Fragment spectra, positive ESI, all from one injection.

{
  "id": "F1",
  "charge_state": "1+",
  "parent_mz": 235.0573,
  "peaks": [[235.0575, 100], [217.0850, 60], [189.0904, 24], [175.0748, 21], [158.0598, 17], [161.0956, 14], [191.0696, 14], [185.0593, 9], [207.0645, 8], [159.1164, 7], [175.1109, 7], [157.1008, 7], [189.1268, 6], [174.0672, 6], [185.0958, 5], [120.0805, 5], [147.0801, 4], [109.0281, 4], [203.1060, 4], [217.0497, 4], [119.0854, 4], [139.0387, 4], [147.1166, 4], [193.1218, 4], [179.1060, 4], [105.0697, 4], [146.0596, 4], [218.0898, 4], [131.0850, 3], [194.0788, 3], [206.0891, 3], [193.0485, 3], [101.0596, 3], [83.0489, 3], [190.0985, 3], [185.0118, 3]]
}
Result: Ion formula probably C10H12NaO5+. Another ion of the same compound would help confirm this. Eluted at 51 s.

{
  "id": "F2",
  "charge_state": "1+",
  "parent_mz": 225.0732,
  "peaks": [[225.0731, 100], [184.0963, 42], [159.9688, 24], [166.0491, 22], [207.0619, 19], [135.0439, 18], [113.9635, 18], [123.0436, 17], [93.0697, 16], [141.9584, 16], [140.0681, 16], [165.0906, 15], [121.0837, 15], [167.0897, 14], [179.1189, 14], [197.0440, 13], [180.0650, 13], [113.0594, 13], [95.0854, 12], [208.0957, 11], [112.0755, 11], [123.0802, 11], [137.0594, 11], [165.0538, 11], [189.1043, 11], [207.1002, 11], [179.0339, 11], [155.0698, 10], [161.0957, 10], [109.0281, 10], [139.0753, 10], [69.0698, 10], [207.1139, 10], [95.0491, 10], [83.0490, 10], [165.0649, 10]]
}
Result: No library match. No confident formula. Losses from the precursor: H2O to 207.0619. By mass alone: 155.0698 C8H11O3+, 139.0753 C8H11O2+, 123.0802 C8H11O+, 113.0594 C6H9O2+, 95.0854 C7H11+, 95.0491 C6H7O+, 93.0697 C7H9+, 83.0490 C5H7O+, 69.0698 C5H9+. Eluted at 53 s.

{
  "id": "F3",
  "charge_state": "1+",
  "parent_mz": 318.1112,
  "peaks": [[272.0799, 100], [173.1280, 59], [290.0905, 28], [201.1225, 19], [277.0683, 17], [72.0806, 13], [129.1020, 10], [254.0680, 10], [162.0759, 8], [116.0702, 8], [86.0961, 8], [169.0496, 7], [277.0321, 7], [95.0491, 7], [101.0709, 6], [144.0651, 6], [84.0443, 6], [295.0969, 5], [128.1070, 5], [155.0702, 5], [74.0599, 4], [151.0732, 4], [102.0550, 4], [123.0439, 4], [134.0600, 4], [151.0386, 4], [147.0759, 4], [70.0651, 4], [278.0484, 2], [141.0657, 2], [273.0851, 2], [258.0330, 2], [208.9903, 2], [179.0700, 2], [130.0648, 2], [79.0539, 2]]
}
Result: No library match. No confident formula. By mass alone: 173.1280 C8H17N2O2+, 162.0759 C6H12NO4+, 144.0651 C6H10NO3+, 129.1020 C6H13N2O+, 128.1070 C7H14NO+, 116.0702 C5H10NO2+, 101.0709 C4H9N2O+, 95.0491 C6H7O+, 86.0961 C5H12N+, 84.0443 C4H6NO+, 72.0806 C4H10N+. Eluted at 54 s.

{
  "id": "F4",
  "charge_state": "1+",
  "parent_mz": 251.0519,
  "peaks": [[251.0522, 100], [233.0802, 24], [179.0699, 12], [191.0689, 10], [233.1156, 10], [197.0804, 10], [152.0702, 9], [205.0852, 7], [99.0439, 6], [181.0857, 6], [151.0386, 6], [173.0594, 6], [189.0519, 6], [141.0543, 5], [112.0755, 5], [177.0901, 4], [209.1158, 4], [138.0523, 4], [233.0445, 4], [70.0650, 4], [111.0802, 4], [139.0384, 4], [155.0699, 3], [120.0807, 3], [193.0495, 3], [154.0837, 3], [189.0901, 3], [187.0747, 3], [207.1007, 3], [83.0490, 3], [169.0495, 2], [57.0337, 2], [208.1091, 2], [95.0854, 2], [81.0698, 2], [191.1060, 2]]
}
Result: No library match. No confident formula. By mass alone: 169.0495 C8H9O4+, 155.0699 C8H11O3+, 141.0543 C7H9O3+, 139.0384 C7H7O3+, 111.0802 C7H11O+, 99.0439 C5H7O2+, 95.0854 C7H11+, 83.0490 C5H7O+, 81.0698 C6H9+, 57.0337 C3H5O+. Eluted at 56 s.

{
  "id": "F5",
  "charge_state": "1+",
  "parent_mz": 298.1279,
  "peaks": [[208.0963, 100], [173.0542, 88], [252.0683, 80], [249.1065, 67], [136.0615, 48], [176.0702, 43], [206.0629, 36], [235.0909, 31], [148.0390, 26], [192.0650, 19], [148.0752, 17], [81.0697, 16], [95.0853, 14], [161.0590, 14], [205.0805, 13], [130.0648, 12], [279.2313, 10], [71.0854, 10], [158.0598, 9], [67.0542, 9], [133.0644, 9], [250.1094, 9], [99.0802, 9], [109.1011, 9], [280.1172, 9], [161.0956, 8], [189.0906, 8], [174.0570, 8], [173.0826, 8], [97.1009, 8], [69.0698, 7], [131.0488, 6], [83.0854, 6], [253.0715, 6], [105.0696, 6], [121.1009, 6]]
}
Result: Ion formula probably C14H20NO6+. Eluted at 61 s.

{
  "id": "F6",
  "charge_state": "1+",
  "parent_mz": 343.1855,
  "peaks": [[208.0964, 100, "C11H14NO3+"], [280.1170, 49, "C14H18NO5+"], [176.0704, 24, "C10H10NO2+"], [230.1019, 20, "C10H16NO5+"], [109.1010, 18, "C8H13+"], [208.0424, 16], [192.0648, 15], [161.0589, 13, "C10H9O2+"], [117.0905, 13, "C6H13O2+"], [173.0546, 13, "C6H9N2O4+"], [70.0651, 12, "C4H8N+"], [116.0705, 12, "C5H10NO2+"], [148.0391, 11, "C8H6NO2+"], [343.1864, 11, "C16H27N2O6+ (precursor)"], [72.0807, 10, "C4H10N+"], [220.0958, 10], [254.0461, 9], [107.0855, 6, "C8H11+"], [95.0489, 6, "C6H7O+"], [155.0702, 5, "C8H11O3+"], [148.0749, 5, "C9H10NO+"], [163.0748, 5, "C10H11O2+"], [84.0805, 5, "C5H10N+"], [159.0795, 5, "C11H11O+"], [281.1201, 5], [148.0209, 5], [166.0857, 5, "C9H12NO2+"], [205.0843, 4], [130.0862, 4, "C6H12NO2+"], [179.0690, 4, "C10H11O3+"], [128.0704, 4, "C6H10NO2+"], [290.1007, 4], [97.0283, 4, "C5H5O2+"], [212.0909, 4], [151.0737, 4], [155.0823, 4]]
}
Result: Likely formula C16H23NO6 ([M+NH4]+, ion C16H27N2O6+). This scan alone may not settle the call. (p = 0.86). Eluted at 61 s.

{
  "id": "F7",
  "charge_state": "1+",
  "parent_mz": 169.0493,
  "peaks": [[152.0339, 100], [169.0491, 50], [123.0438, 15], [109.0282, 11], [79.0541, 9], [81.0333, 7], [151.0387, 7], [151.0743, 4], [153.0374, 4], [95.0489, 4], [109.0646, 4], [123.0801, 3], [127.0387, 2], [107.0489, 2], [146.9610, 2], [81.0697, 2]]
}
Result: Likely formula C8H8O4 ([M+H]+, ion C8H9O4+). Some main peaks are unassigned, so the spectrum may be mixed. Eluted at 61 s.

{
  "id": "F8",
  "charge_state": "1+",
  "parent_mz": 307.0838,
  "peaks": [[115.0751, 100, "C6H11O2+"], [181.0854, 84, "C10H13O3+"], [307.0837, 69, "C12H19O7S+ (precursor)"], [85.0646, 55, "C5H9O+"], [69.0698, 52, "C5H9+"], [97.0646, 51, "C6H9O+"], [79.0540, 32, "C6H7+"], [97.0282, 32, "C5H5O2+"], [135.0801, 29, "C9H11O+"], [85.0282, 27, "C4H5O2+"], [199.0961, 26, "C10H15O4+"], [81.0333, 25, "C5H5O+"], [242.9944, 25], [67.0542, 24, "C5H7+"], [55.0544, 23, "C4H7+"], [139.0386, 22, "C7H7O3+"], [107.0852, 21, "C8H11+"], [163.0747, 19, "C10H11O2+"], [93.0697, 19, "C7H9+"], [153.0908, 18, "C9H13O2+"], [182.0933, 17, "C10H14O3+•"], [139.0748, 16, "C8H11O2+"], [117.0697, 14, "C9H9+"], [121.0645, 14, "C8H9O+"], [137.0959, 13, "C9H13O+"], [266.0097, 13], [111.0438, 12, "C6H7O2+"], [99.0437, 12, "C5H7O2+"], [261.0045, 11], [143.0335, 10, "C6H7O4+"], [95.0490, 10, "C6H7O+"], [83.0490, 10, "C5H7O+"], [81.0695, 10, "C6H9+"], [57.0700, 10, "C4H9+"], [113.0594, 9, "C6H9O2+"], [276.9946, 9]]
}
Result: Ion formula probably C12H19O7S+. Another ion of the same compound would help confirm this. (p = 0.87). Eluted at 64 s.

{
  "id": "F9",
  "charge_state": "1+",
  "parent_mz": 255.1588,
  "peaks": [[97.0646, 100, "C6H9O+"], [183.1012, 53, "C10H15O3+"], [123.0801, 43, "C8H11O+"], [237.0741, 18], [95.0854, 11, "C7H11+"], [135.1166, 11, "C10H15+"], [150.0180, 11], [57.0701, 10, "C4H9+"], [69.0698, 10, "C5H9+"], [81.0696, 10, "C6H9+"], [139.0387, 10, "C7H7O3+"], [238.0701, 10], [99.0440, 9, "C5H7O2+"], [113.0593, 9, "C6H9O2+"], [93.0698, 8, "C7H9+"], [95.0487, 7, "C6H7O+"], [83.0853, 7, "C6H11+"], [191.1062, 7, "C12H15O2+"], [179.0704, 7], [121.0645, 7, "C8H9O+"], [57.0337, 7, "C3H5O+"], [121.1009, 6, "C9H13+"], [55.0544, 6, "C4H7+"], [97.1010, 6, "C7H13+"], [71.0854, 6, "C5H11+"], [107.0853, 6, "C8H11+"], [124.0755, 6], [111.0800, 6, "C7H11O+"], [197.0797, 6, "C10H13O4+"], [166.0496, 5], [109.1008, 5, "C8H13+"], [149.1320, 5, "C11H17+"], [219.2095, 5], [67.0541, 5, "C5H7+"], [163.0745, 5], [210.0220, 5]]
}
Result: Likely formula C14H22O4 ([M+H]+, ion C14H23O4+). (p = 0.77). Eluted at 64 s.

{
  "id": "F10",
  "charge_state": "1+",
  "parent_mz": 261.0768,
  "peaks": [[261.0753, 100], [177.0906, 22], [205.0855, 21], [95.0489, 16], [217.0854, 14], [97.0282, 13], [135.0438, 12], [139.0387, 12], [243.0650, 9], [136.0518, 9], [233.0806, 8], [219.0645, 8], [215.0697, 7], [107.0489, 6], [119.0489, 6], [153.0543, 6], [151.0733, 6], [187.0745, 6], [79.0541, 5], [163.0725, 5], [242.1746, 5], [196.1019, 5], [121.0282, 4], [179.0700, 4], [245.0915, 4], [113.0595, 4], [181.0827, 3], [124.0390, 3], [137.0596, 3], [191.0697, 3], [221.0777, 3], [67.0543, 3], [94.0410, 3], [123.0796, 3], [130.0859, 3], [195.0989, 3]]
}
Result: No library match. No confident formula. By mass alone: 153.0543 C8H9O3+, 139.0387 C7H7O3+, 137.0596 C8H9O2+, 113.0595 C6H9O2+, 107.0489 C7H7O+, 97.0282 C5H5O2+, 95.0489 C6H7O+, 79.0541 C6H7+, 67.0543 C5H7+. Eluted at 69 s.

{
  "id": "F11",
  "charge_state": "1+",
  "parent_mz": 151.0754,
  "peaks": [[151.0736, 100, "C9H11O2+ (precursor)"], [110.0599, 99], [123.0438, 76, "C7H7O2+"], [105.0697, 24, "C8H9+"], [109.0646, 24, "C7H9O+"], [123.0801, 23, "C8H11O+"], [133.0647, 18, "C9H9O+"], [84.0555, 15], [95.0854, 14, "C7H11+"], [95.0490, 13, "C6H7O+"], [81.0698, 11, "C6H9+"], [67.0542, 9, "C5H7+"], [79.0541, 7, "C6H7+"], [91.0540, 6, "C7H7+"], [81.0334, 5, "C5H5O+"], [105.0332, 5, "C7H5O+"], [128.0189, 5], [107.0853, 5, "C8H11+"], [133.1009, 5], [134.0600, 5], [124.0474, 4], [55.0181, 4, "C3H3O+"], [111.0438, 4, "C6H7O2+"], [93.0698, 4, "C7H9+"], [89.0596, 4], [107.0489, 4], [109.0283, 3], [122.0598, 3], [133.0757, 3], [57.0449, 3], [124.0754, 3], [109.1008, 2], [100.0242, 2], [96.0806, 2], [133.0285, 2], [106.0648, 2]]
}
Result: Composition C9H11O2+; not identified further. (p = 0.94). Eluted at 69 s.

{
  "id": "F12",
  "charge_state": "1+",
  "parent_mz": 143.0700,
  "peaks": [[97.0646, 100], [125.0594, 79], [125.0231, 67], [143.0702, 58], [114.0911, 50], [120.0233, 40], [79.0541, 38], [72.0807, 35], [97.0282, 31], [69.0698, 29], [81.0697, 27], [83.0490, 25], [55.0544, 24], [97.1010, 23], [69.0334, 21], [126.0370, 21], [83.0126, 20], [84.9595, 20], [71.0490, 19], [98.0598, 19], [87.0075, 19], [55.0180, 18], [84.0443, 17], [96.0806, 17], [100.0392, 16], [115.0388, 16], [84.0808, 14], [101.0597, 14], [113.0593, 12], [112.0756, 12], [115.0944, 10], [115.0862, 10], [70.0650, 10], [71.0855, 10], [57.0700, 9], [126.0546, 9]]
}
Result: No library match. No confident formula. Losses from the precursor: H2O to 125.0594, CH2O2 to 97.0646, C2H6O to 97.0282, CH2O2 + H2O to 79.0541. By mass alone: 125.0594 C7H9O2+, 115.0388 C5H7O3+, 113.0593 C6H9O2+, 101.0597 C5H9O2+, 100.0392 C4H6NO2+, 98.0598 C5H8NO+, 97.0646 C6H9O+, 97.0282 C5H5O2+, 87.0075 C3H3O3+, 84.0443 C4H6NO+, 83.0490 C5H7O+, 83.0126 C4H3O2+, 81.0697 C6H9+, 79.0541 C6H7+, 71.0855 C5H11+, 71.0490 C4H7O+, 70.0650 C4H8N+, 69.0698 C5H9+, 69.0334 C4H5O+, 57.0700 C4H9+, 55.0544 C4H7+, 55.0180 C3H3O+. Eluted at 74 s.

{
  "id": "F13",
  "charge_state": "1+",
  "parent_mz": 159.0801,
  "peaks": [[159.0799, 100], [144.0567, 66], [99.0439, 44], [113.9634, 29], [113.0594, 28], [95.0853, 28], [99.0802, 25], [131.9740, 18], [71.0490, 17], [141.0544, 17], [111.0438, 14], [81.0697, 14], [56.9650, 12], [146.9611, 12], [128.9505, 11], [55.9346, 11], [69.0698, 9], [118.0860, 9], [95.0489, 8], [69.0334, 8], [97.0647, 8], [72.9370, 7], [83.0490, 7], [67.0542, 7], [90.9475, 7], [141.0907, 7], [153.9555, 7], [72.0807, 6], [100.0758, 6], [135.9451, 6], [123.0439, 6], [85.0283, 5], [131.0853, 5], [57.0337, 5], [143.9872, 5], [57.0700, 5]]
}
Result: Likely formula C11H10O ([M+H]+, ion C11H11O+). Eluted at 74 s.

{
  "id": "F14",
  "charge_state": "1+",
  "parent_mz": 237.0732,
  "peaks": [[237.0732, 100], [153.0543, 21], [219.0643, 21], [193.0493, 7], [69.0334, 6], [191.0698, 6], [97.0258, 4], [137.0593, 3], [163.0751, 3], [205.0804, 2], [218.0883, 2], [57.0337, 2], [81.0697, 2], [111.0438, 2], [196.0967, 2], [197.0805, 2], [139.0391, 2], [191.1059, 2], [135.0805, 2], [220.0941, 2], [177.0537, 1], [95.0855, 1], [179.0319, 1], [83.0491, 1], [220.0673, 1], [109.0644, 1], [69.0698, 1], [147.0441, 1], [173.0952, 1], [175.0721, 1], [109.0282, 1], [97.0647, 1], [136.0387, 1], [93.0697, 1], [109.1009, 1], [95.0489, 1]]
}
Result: Ion formula probably C10H14NaO5+. Eluted at 75 s.

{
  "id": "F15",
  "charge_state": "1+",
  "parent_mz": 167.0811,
  "peaks": [[167.0812, 100, "C8H11N2O2+ (precursor)"], [149.0705, 29, "C8H9N2O+"], [84.9595, 27], [121.0757, 25, "C7H9N2+"], [139.0861, 8, "C7H11N2O+"], [102.9700, 6], [123.0914, 5, "C7H11N2+"], [125.0595, 4, "C7H9O2+"], [122.0841, 4, "C7H10N2+•"], [121.0648, 4], [107.0853, 4], [120.9806, 3], [143.9965, 2], [93.0697, 2, "C7H9+"], [79.0541, 2, "C6H7+"], [121.1005, 2], [138.0546, 2, "C7H8NO2+"], [150.0741, 1], [149.0952, 1], [81.0697, 1, "C6H9+"], [113.9634, 1], [67.0542, 1, "C5H7+"], [150.0546, 1], [125.9860, 1], [97.0646, 1], [95.0489, 1], [107.0489, 1], [56.9649, 1], [83.0490, 1], [120.0805, 1], [126.0546, 1], [131.9742, 1], [85.0282, 1], [150.0904, 1], [81.0333, 1], [91.0540, 1]]
}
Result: Likely formula C8H10N2O2 ([M+H]+, ion C8H11N2O2+). (p = 0.88). Eluted at 76 s.
Ranked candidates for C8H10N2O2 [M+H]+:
  2-(3,6-dimethylpyrazin-2-yl)acetic acid, Cc1cnc(C)c(CC(=O)O)n1, p=0.10
  something else, p=0.90

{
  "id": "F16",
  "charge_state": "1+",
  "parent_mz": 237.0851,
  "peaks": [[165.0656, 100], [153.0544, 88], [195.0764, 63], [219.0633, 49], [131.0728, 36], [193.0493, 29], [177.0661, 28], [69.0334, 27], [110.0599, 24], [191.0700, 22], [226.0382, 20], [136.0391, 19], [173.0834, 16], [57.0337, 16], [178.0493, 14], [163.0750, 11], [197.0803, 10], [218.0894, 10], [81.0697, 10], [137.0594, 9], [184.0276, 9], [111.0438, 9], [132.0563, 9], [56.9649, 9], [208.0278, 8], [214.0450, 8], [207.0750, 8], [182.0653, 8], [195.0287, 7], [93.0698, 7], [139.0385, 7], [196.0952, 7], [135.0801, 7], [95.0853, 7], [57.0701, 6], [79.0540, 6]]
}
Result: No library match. No confident formula. By mass alone: 153.0544 C8H9O3+, 139.0385 C7H7O3+, 135.0801 C9H11O+, 111.0438 C6H7O2+, 110.0599 C6H8NO+, 95.0853 C7H11+, 93.0698 C7H9+, 81.0697 C6H9+, 79.0540 C6H7+, 69.0334 C4H5O+, 57.0701 C4H9+, 57.0337 C3H5O+. Eluted at 84 s.

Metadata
Instrument: Q Exactive
Study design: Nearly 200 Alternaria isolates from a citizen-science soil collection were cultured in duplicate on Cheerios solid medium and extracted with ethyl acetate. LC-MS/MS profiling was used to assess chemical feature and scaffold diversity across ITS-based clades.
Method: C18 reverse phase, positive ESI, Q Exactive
Run type: pooled QC
Study: Chemical and Genetic Fungal Diversity
MassIVE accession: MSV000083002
